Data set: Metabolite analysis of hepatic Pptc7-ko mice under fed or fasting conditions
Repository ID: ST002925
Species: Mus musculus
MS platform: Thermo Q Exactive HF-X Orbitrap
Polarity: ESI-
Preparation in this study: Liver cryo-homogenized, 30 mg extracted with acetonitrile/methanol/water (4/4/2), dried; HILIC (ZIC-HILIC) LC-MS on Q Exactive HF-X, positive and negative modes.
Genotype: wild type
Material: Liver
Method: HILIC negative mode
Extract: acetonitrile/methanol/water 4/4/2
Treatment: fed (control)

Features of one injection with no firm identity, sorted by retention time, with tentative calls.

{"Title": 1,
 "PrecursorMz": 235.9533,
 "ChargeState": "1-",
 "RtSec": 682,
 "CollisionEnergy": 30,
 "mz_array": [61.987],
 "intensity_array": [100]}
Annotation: Likely inorganic or metal-containing ion.

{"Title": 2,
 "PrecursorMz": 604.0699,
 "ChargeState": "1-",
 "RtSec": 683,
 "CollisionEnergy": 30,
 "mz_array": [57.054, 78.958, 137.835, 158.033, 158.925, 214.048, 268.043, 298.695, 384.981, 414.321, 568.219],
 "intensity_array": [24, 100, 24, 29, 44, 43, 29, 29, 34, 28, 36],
 "ion": ["", "O3P-", "", "", "", "", "", "", "C9H11N2O11P2-", "", ""]}
Annotation: Tentatively Guanosine diphosphate mannose, Nc1nc2c(ncn2C2OC(COP(=O)(O)OP(=O)(O)OC3OC(CO)C(O)C(O)C3O)C(O)C2O)c(=O)[nH]1 or a related isomer (C16H25N5O16P2, [M-H]-).
Structure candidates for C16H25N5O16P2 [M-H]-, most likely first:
55% Guanosine diphosphate mannose, Nc1nc2c(ncn2C2OC(COP(=O)(O)OP(=O)(O)OC3OC(CO)C(O)C(O)C3O)C(O)C2O)c(=O)[nH]1
5% NC1=NC(=O)C2N=CN(C3OC(COP(=O)(O)OP(=O)(O)OC4OC(CO)C(O)C(O)C4O)C(O)C3O)C2=N1
4% Nc1nc2c(ncn2C2OC(COP(=O)(OC(CO)C(O)C(O)C(O)C=O)OP(=O)(O)O)C(O)C2O)c(=O)[nH]1
36% none of these

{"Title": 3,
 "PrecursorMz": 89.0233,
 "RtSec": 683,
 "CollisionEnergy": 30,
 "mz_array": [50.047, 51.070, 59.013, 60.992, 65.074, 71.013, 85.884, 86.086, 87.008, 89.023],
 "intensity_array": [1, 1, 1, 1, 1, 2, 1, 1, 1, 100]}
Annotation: C3H5O3-; most likely C3H6O3 as [M-H]-. No structure assigned.

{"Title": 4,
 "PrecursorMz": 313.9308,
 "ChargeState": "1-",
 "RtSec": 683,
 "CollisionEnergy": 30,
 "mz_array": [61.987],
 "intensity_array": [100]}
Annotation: Likely inorganic or metal-containing ion.

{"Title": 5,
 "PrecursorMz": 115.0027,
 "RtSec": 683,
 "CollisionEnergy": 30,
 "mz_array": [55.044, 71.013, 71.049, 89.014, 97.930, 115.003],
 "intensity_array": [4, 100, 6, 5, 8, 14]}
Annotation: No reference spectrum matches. Formula: undetermined. Losses from the precursor: CO2 to 71.013.

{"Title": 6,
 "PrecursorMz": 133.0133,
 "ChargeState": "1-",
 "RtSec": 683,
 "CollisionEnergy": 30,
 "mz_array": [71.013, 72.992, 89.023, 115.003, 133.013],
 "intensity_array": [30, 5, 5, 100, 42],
 "ion": ["C3H3O2-", "C2HO3-", "C3H5O3-", "C4H3O4-", "C4H5O5- (precursor)"]}
Annotation: Likely Malic acid, O=C(O)CC(O)C(=O)O or a close isomer (C4H6O5, [M-H]-).
Structure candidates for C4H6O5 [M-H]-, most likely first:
36% Malic acid, O=C(O)CC(O)C(=O)O
9% 2,3-dihydroxy-4-oxobutanoic acid, O=CC(O)C(O)C(=O)O
8% 2,4,4-trihydroxybut-3-enoic acid, O=C(O)C(O)C=C(O)O
4% 3,4,4-trihydroxybut-2-enoic acid, O=C(O)C=C(O)C(O)O
43% none of these

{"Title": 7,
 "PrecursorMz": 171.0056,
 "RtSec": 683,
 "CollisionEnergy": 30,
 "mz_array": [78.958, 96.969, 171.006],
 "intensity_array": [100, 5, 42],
 "ion": ["O3P- metaphosphate", "H2O4P- dihydrogen phosphate", "C3H8O6P- (precursor)"]}
Annotation: [M-H]- of C3H9O6P, probably Glycerol 3-phosphate, O=P(O)(O)OCC(O)CO. Likely class: Glycerophospholipids.
Structure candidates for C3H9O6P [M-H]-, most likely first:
74% Glycerol 3-phosphate, O=P(O)(O)OCC(O)CO
6% Glycerol 2-phosphate, O=P(O)(O)OC(CO)CO
20% none of these

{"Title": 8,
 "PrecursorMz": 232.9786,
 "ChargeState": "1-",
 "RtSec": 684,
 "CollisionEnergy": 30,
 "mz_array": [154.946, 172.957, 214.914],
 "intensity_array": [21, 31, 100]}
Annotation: Likely inorganic or metal-containing ion. The spectrum may be mixed.

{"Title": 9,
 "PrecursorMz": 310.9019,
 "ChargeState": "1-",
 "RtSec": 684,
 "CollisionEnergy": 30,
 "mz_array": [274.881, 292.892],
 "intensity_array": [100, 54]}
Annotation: Likely inorganic or metal-containing ion. A better scan would help confirm this.

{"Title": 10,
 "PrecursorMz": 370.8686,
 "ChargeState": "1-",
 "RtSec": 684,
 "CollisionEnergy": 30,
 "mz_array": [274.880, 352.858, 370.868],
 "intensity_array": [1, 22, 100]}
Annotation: Likely inorganic or metal-containing ion. A better scan would help confirm this.

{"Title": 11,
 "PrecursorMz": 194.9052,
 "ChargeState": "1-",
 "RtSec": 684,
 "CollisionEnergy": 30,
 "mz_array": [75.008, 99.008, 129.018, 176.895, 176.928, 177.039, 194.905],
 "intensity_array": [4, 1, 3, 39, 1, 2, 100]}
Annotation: Likely inorganic or metal-containing ion. A better scan would help confirm this.

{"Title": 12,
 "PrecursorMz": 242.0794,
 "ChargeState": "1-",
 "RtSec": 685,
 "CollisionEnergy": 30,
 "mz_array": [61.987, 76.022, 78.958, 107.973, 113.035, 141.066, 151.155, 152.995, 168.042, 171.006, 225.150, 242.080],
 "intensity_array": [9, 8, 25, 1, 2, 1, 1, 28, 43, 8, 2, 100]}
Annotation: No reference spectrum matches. Formula: undetermined.

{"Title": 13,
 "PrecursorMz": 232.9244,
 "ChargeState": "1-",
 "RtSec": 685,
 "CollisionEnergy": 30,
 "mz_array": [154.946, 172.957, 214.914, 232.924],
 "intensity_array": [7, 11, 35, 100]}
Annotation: Likely inorganic or metal-containing ion.

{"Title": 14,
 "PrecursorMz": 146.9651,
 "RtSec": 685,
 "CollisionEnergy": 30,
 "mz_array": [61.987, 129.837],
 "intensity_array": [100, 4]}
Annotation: Likely inorganic or metal-containing ion.

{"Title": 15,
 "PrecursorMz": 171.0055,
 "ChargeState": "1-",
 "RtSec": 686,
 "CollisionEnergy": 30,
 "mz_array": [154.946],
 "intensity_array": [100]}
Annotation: Likely inorganic or metal-containing ion.

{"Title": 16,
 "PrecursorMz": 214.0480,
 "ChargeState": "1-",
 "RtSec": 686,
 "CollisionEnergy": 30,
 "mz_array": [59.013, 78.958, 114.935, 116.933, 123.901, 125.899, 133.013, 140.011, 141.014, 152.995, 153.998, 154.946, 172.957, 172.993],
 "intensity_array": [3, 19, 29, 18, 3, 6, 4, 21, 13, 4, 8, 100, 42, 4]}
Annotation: Ion formula probably C5H13NO6P-. Some main peaks are unassigned, so the spectrum may be mixed.

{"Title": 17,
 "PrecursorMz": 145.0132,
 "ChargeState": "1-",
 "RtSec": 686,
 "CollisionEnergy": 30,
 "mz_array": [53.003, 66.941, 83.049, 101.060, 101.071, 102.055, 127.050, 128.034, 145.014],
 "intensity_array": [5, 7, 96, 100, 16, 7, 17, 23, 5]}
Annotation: The ion is C5H5O5-. Some main peaks are unassigned, so the spectrum may be mixed. The spectrum may be mixed.

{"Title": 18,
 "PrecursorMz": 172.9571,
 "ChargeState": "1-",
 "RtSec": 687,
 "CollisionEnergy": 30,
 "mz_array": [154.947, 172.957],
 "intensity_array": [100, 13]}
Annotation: Likely inorganic or metal-containing ion.

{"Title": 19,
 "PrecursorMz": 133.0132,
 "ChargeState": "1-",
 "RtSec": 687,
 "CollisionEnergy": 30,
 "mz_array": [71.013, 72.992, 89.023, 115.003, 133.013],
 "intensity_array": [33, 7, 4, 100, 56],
 "ion": ["C3H3O2-", "C2HO3-", "", "C4H3O4-", "C4H5O5- (precursor)"]}
Annotation: Likely Malic acid, O=C(O)CC(O)C(=O)O or a close isomer (C4H6O5, [M-H]-).
Structure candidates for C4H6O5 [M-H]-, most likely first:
36% Malic acid, O=C(O)CC(O)C(=O)O
9% 2,3-dihydroxy-4-oxobutanoic acid, O=CC(O)C(O)C(=O)O
8% 2,4,4-trihydroxybut-3-enoic acid, O=C(O)C(O)C=C(O)O
4% 3,4,4-trihydroxybut-2-enoic acid, O=C(O)C=C(O)C(O)O
43% none of these

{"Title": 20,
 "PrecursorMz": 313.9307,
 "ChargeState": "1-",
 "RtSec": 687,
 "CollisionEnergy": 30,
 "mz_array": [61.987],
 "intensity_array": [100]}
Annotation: Likely inorganic or metal-containing ion.

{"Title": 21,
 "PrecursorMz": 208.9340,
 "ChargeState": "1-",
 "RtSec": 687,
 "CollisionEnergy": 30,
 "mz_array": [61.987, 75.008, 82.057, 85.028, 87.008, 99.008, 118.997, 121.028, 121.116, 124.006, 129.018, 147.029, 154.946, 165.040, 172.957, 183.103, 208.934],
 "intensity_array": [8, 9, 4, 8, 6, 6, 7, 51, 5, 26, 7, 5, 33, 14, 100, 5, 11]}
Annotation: Likely metal adduct ion.

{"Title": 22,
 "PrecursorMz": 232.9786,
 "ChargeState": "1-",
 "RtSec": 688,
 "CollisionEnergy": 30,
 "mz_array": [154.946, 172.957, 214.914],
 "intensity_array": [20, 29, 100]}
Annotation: Likely inorganic or metal-containing ion. The spectrum may be mixed.
